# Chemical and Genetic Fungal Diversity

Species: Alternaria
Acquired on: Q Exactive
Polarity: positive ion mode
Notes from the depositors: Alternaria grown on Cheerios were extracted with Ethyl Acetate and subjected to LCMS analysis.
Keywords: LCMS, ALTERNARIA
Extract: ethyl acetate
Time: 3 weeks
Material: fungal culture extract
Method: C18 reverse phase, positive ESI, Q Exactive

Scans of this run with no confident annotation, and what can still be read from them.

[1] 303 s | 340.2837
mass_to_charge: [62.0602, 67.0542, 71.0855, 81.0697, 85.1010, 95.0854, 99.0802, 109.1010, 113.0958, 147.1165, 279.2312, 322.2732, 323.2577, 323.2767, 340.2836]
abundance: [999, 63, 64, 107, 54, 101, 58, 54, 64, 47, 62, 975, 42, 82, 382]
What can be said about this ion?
C20H38NO3+; most likely C20H37NO3 as [M+H]+. No structure assigned. Class: Organonitrogen compounds.

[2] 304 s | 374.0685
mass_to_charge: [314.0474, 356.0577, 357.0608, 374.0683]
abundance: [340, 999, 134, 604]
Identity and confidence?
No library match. Candidate ion formulas, none certain: C21H13ClN3O2+, score 0.55; C18H16NO6S+, score 0.43. The first would be C21H12ClN3O2 as [M+H]+. Neutral losses: H2O to 356.0577, C2H4O2 to 314.0474.

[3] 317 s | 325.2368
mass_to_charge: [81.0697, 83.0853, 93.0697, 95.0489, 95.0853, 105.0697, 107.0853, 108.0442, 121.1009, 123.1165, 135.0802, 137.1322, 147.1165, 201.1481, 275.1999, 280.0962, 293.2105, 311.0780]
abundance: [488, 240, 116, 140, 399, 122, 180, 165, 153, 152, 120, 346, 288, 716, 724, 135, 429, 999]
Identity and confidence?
C19H33O4+; most likely C19H32O4 as [M+H]+. No structure assigned.

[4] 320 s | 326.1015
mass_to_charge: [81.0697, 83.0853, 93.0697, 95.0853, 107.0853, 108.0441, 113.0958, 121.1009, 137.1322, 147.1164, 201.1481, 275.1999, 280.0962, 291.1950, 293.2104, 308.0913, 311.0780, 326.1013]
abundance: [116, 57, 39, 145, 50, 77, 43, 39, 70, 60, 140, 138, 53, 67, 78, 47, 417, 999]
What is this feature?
Peaks explained: 280.0962 C17H14NO3+, 108.0441 C6H6NO+, 81.0697 C6H9+. C18H16NO5+; most likely C18H15NO5 as [M+H]+. No structure assigned.

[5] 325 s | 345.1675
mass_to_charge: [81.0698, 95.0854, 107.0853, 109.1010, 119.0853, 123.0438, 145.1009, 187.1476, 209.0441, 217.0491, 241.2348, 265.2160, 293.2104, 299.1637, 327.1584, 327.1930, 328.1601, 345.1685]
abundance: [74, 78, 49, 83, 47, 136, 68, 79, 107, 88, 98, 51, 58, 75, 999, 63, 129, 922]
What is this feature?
Best ion formula, uncertain: C20H25O5+. A better scan would help confirm this.

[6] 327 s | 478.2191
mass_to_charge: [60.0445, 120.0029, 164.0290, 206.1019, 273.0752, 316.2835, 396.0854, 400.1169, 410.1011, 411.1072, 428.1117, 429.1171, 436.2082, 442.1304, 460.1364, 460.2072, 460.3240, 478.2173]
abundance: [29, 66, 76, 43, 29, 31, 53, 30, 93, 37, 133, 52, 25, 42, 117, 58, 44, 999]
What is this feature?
Best ion formula, uncertain: C26H33NNaO6+. Another ion of the same compound would help confirm this.

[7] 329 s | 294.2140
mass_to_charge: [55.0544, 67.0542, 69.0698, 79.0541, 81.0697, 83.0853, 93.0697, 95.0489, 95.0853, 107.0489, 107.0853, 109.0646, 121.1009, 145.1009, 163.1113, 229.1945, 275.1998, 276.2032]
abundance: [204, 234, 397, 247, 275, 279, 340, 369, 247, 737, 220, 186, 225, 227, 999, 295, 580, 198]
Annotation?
Composition C18H29O3+; not identified further. The selected precursor is its M+1 isotope peak.

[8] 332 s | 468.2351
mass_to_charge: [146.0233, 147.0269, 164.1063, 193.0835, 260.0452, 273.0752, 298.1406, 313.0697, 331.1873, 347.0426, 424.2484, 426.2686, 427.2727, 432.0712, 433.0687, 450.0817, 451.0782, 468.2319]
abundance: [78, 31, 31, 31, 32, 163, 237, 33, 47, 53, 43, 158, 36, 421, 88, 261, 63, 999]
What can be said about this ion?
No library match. Formula: undetermined. By mass alone: 164.1063 C10H14NO+.

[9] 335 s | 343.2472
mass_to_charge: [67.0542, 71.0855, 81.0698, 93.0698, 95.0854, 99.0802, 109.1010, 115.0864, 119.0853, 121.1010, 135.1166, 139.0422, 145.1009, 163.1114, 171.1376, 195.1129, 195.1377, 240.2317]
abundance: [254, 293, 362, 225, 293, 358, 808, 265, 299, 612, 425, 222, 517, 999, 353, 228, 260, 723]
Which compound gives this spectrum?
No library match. Formula: undetermined. By mass alone: 171.1376 C10H19O2+, 135.1166 C10H15+, 119.0853 C9H11+, 109.1010 C8H13+, 99.0802 C6H11O+, 95.0854 C7H11+, 81.0698 C6H9+, 71.0855 C5H11+.

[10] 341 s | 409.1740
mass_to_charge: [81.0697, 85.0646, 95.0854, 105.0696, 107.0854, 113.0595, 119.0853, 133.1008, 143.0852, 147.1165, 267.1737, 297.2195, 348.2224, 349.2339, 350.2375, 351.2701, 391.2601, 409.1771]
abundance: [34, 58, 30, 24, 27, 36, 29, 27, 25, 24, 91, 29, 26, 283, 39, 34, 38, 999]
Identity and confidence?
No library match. Formula: undetermined. By mass alone: 143.0852 C11H11+, 133.1008 C10H13+, 119.0853 C9H11+, 113.0595 C6H9O2+, 107.0854 C8H11+, 95.0854 C7H11+, 85.0646 C5H9O+, 81.0697 C6H9+.

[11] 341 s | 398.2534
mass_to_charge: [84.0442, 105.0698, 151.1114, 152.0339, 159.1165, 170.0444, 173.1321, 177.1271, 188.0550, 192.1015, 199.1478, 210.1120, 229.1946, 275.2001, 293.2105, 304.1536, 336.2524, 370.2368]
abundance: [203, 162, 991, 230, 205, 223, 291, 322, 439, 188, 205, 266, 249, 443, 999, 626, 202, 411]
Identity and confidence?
C21H36NO6+; most likely C21H35NO6 as [M+H]+. No structure assigned. A better scan would help confirm this.

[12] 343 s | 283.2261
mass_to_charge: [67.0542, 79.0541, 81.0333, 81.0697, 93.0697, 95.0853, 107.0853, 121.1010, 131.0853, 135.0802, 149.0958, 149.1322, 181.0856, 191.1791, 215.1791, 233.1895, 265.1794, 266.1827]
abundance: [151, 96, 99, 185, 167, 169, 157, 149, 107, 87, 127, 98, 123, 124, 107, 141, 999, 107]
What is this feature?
Best ion formula, uncertain: C17H31O3+.

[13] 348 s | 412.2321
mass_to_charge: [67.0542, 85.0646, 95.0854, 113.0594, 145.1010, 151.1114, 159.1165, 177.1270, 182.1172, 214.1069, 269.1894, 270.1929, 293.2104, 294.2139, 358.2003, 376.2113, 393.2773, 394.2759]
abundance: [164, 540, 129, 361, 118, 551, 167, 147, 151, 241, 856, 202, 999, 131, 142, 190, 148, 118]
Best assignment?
Best ion formula, uncertain: C21H34NO7+. The call may need more than this one scan.

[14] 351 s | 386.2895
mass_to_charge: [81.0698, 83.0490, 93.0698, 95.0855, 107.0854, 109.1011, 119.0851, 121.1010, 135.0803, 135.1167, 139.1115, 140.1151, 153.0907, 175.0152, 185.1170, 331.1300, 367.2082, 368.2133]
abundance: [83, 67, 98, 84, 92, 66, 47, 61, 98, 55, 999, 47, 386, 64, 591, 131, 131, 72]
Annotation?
Best ion formula, uncertain: C21H40NO5+.

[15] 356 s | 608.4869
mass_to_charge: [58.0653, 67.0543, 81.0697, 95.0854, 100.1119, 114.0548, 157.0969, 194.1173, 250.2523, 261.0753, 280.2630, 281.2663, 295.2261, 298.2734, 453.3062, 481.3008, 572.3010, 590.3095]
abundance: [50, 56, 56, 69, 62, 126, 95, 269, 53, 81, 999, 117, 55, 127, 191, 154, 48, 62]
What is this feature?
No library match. Candidate ion formulas, none certain: C36H66NO6+, score 0.62. By mass alone: 114.0548 C5H8NO2+, 100.1119 C6H14N+, 95.0854 C7H11+, 81.0697 C6H9+, 67.0543 C5H7+, 58.0653 C3H8N+.

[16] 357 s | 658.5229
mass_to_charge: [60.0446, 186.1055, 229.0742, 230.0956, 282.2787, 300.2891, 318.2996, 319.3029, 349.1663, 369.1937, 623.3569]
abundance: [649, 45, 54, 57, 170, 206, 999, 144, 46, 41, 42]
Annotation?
Assigned ions: 318.2996 C18H40NO3+, 300.2891 C18H38NO2+, 60.0446 C2H6NO+. C37H72NO8+; most likely C37H71NO8 as [M+H]+. No structure assigned.

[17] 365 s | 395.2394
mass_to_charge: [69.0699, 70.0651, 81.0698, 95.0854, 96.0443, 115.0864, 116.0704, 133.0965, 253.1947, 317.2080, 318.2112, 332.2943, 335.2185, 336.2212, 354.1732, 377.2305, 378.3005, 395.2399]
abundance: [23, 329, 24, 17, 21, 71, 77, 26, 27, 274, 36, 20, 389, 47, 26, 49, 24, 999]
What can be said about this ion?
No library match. Candidate ion formulas, none certain: C18H31N6O4+, score 0.77. The first would be C18H30N6O4 as [M+H]+. Neutral losses: C2H4O2 to 335.2185. By mass alone: 133.0965 C5H13N2O2+, 116.0704 C5H10NO2+, 115.0864 C5H11N2O+, 96.0443 C5H6NO+, 81.0698 C6H9+, 70.0651 C4H8N+, 69.0699 C5H9+. Possible markers: 70.0651 (proline immonium).

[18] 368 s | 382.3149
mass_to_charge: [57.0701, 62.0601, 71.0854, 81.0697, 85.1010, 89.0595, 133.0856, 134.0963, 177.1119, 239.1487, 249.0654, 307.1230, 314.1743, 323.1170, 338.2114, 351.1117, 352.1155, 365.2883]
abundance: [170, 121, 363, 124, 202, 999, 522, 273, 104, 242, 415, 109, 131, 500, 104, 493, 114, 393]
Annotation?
Fragment formulas: 133.0856 C6H13O3+, 89.0595 C4H9O2+. Best ion formula, uncertain: C19H44NO6+.

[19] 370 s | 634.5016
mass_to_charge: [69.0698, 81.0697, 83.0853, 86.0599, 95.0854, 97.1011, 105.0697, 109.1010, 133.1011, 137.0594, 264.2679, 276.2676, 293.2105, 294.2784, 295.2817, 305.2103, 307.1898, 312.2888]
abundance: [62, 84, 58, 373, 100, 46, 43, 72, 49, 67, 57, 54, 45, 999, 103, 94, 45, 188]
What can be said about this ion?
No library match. Candidate ion formulas, none certain: C38H68NO6+, score 0.50. By mass alone: 137.0594 C8H9O2+, 109.1010 C8H13+, 95.0854 C7H11+, 86.0599 C4H8NO+, 83.0853 C6H11+, 81.0697 C6H9+, 69.0698 C5H9+.

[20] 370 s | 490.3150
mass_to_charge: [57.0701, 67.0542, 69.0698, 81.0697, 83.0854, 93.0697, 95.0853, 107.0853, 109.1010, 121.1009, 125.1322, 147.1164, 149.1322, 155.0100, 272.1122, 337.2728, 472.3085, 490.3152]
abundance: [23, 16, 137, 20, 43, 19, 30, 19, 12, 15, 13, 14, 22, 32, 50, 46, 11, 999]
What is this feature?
Best ion formula, uncertain: C28H44NO6+.

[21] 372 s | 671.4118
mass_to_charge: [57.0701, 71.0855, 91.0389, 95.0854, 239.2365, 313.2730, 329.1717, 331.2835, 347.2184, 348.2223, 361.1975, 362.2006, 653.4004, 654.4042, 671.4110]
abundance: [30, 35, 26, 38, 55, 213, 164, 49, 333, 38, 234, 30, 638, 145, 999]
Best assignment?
C37H60NaO9+; most likely C37H60O9 as [M+Na]+. No structure assigned.

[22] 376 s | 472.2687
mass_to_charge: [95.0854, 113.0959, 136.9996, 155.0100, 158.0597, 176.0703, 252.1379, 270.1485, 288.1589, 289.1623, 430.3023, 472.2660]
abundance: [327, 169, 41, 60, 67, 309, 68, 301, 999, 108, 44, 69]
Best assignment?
Best ion formula, uncertain: C27H38NO6+.

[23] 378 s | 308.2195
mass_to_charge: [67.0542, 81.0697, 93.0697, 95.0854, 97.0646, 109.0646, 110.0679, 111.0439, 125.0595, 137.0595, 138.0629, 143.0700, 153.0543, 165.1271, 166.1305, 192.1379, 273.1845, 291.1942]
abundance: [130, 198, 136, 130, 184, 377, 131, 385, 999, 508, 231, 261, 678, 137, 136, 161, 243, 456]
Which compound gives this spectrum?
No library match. Formula: undetermined. Neutral losses: NH3 to 291.1942. By mass alone: 143.0700 C7H11O3+, 97.0646 C6H9O+, 95.0854 C7H11+, 93.0697 C7H9+, 81.0697 C6H9+, 67.0542 C5H7+.

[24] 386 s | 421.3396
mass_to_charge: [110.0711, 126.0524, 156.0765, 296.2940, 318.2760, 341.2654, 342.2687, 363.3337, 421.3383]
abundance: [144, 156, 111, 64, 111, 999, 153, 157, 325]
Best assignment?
Best ion formula, uncertain: C23H46N2NaO3+. A better scan would help confirm this. Some main peaks are unassigned, so the spectrum may be mixed.

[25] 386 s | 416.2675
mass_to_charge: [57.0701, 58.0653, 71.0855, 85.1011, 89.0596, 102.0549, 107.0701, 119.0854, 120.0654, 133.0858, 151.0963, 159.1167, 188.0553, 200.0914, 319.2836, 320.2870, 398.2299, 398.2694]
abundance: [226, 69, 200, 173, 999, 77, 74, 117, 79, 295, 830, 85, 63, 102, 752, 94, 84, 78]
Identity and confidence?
Assigned ions: 151.0963 C6H15O4+, 89.0596 C4H9O2+. Tentatively 2-[2-(2-dodecoxyethoxy)ethoxy]ethyl hydrogen sulfate, CCCCCCCCCCCCOCCOCCOCCOS(=O)(=O)O or a related isomer (C18H38O7S, [M+NH4]+). Class: Organic sulfuric acids and derivatives.
Chance of each structure for C18H38O7S [M+NH4]+: 2-[2-(2-dodecoxyethoxy)ethoxy]ethyl hydrogen sulfate, CCCCCCCCCCCCOCCOCCOCCOS(=O)(=O)O 66%; none of these 34%
